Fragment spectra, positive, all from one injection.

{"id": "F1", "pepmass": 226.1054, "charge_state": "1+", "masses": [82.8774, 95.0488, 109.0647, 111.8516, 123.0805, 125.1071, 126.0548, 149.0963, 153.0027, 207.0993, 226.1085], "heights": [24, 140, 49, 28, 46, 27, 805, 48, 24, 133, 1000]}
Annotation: Fragments with one fitting formula: 126.0548 C6H8NO2+, 109.0647 C7H9O+, 95.0488 C6H7O+. RT 1.5 min.

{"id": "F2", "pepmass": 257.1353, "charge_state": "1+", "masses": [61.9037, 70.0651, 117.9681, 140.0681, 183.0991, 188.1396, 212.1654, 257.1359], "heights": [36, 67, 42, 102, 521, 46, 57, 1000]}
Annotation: Fragments with one fitting formula: 70.0651 C4H8N+. RT 1.7 min.

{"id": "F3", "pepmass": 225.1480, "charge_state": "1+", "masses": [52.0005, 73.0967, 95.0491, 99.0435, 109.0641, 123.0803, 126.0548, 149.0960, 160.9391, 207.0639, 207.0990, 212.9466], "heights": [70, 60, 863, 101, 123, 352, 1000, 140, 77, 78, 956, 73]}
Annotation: C13H21O3+; most likely C13H20O3 as [M+H]+. No structure assigned. RT 1.5 min.

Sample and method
Organism or sample type: Homo sapiens
Acquired on: Q Exactive
Preparation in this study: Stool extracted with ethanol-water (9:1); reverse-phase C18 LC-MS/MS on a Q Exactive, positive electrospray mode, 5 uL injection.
Material: stool
Extract: ethanol-water (9:1)
Method: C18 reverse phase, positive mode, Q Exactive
Time: visit 2
Treatment: sleep restriction/sleep loss
Title: ONR Primary - Stool
